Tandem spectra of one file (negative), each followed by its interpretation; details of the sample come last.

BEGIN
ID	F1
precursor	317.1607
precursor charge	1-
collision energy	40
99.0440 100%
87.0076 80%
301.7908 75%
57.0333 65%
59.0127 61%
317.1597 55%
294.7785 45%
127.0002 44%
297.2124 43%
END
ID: Composition C15H25O7-; not identified further. A better scan would help confirm this. Retention time: 0.5 min.

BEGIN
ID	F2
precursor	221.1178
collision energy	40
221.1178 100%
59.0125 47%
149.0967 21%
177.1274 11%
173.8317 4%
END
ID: Ion C13H17O3-, likely [M-H]- of C13H18O3; structure open. Retention time: 0.5 min.

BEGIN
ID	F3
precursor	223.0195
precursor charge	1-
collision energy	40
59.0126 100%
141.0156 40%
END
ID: Reads as salt cluster ion (C6H9O6Na2-). A better scan would help confirm this. Retention time: 0.5 min.

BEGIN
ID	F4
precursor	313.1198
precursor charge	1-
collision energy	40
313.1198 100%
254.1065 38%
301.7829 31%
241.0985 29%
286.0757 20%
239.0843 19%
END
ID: Tentative composition C17H17N2O4-. Retention time: 0.5 min.

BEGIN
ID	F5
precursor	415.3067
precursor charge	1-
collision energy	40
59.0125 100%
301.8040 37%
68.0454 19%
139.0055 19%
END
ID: Tentative composition C23H43O6-. A better scan would help confirm this. Retention time: 0.6 min.

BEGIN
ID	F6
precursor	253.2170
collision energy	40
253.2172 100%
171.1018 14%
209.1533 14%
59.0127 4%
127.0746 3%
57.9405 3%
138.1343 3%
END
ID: Composition C16H29O2-; not identified further. A better scan would help confirm this. Retention time: 0.5 min.

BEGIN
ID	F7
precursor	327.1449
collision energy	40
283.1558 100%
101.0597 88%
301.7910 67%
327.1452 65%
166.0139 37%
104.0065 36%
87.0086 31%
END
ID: Tentative composition C16H23O7-. A better scan would help confirm this. Retention time: 0.5 min.

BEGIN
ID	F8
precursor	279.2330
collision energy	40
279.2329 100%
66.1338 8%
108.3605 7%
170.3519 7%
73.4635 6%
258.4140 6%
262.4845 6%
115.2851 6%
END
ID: Tentative composition C18H31O2-. A better scan would help confirm this. Retention time: 0.5 min.

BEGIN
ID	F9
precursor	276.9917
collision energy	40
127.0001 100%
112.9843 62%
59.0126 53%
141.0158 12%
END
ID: Reads as magnesium adduct ion (MgC15H6O2Cl-). Retention time: 0.5 min.

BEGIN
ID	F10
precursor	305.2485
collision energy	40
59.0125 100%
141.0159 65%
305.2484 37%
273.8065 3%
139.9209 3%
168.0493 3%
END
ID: Tentative composition C20H33O2-. A better scan would help confirm this. The spectrum may be mixed. Retention time: 0.5 min.

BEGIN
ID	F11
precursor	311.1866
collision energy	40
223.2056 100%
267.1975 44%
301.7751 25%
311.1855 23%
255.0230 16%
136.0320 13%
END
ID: Ion C17H27O5-, likely [M-H]- of C17H28O5; structure open. Retention time: 0.6 min.
Assigned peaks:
  m/z 223.2056 C15H27O- (loss of C2O4)
  m/z 311.1855 C17H27O5- precursor
Possible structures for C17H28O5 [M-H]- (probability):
  COC(C)(C)CCCC(C)CC=C(C(=O)O)C(C)=CC(=O)O (0.41)
  something else (0.59)

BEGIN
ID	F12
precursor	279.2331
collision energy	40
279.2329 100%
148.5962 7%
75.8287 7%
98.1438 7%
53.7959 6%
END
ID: Tentative composition C18H31O2-. A better scan would help confirm this. Retention time: 0.5 min.

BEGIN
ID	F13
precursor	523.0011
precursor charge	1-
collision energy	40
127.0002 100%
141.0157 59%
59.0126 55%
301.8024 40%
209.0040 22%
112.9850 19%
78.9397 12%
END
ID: Reads as salt cluster ion (C12H15O12F3Na5-). Retention time: 0.4 min.

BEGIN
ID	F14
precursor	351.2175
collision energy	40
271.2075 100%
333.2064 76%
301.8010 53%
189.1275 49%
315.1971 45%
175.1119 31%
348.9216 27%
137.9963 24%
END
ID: Tentatively Prostaglandin E2, CCCCCC(O)C=CC1C(O)CC(=O)C1CC=CCCCC(=O)O or a related isomer (C20H32O5, [M-H]-). Likely class: Fatty Acyls. Retention time: 0.5 min.
Assigned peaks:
  m/z 175.1119 C12H15O-
  m/z 189.1275 C13H17O-
  m/z 271.2075 C19H27O- (loss of CH4O4)
  m/z 315.1971 C20H27O3- (loss of 2 H2O)
  m/z 333.2064 C20H29O4- (loss of H2O)
Possible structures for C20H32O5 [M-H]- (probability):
  Prostaglandin E2, CCCCCC(O)C=CC1C(O)CC(=O)C1CC=CCCCC(=O)O (0.28)
  CCCCCC(O)C=CC1C(O)CC2COC(=CCCCC(=O)O)C21 (0.17)
  PGI2, CCCCCC(O)C=CC1C(O)CC2OC(=CCCCC(=O)O)CC21 (0.07)
  CCCCCC(O)C=CC1C(O)C2OC2C1CC=CCCCC(=O)O (0.04)
  Prostaglandin H2, CCCCCC(O)C=CC1C2CC(OO2)C1CC=CCCCC(=O)O (0.04)
  something else (0.40)

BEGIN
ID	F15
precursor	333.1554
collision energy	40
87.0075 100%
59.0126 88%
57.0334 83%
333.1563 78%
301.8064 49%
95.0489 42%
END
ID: Composition C15H25O8-; not identified further. A better scan would help confirm this. Retention time: 0.5 min.

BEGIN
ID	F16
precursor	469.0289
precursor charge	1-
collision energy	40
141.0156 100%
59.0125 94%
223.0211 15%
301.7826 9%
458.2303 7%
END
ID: Reads as salt cluster ion (C12H18O12Na5-). Retention time: 0.4 min.

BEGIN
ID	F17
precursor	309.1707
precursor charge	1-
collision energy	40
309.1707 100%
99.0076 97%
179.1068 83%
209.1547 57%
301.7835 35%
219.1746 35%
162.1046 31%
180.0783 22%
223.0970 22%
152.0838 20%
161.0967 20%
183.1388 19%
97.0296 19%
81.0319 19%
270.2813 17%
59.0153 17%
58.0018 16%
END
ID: Ion C17H25O5-, likely [M-H]- of C17H26O5; structure open. Retention time: 0.5 min.
Assigned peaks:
  m/z 97.0296 C5H5O2-
  m/z 152.0838 C9H12O2-•
  m/z 161.0967 C11H13O-
  m/z 162.1046 C11H14O-•
  m/z 179.1068 C11H15O2-
  m/z 180.0783 C10H12O3-•
  m/z 183.1388 C11H19O2-
  m/z 209.1547 C13H21O2-
  m/z 219.1746 C15H23O- (loss of C2H2O4)
  m/z 223.0970 C12H15O4- (loss of C5H10O)
  m/z 309.1707 C17H25O5- precursor
Possible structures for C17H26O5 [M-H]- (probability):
  CCCCC12CCC3C(C)CCC4CC(=O)OC(O1)C43OO2 (0.06)
  CC(C)CC12CCC3C(C)CCC4CC(=O)OC(O1)C43OO2 (0.04)
  something else (0.90)

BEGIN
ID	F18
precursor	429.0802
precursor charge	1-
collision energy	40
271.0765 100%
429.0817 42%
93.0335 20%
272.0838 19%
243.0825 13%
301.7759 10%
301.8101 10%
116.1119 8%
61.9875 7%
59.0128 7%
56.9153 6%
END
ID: Tentative formulas, best first: C20H18ClN4O3S-, score 0.11. Retention time: 0.6 min.

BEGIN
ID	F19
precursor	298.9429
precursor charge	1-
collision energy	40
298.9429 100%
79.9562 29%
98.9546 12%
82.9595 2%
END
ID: Likely inorganic or metal-containing ion. Retention time: 0.5 min.

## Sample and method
Organism: Homo sapiens
Instrument: Thermo Q Exactive HF hybrid Orbitrap
Run details: treatment: mock infection (DMEM only); material: A549 cells; time: 4 days; strain: A549
Study: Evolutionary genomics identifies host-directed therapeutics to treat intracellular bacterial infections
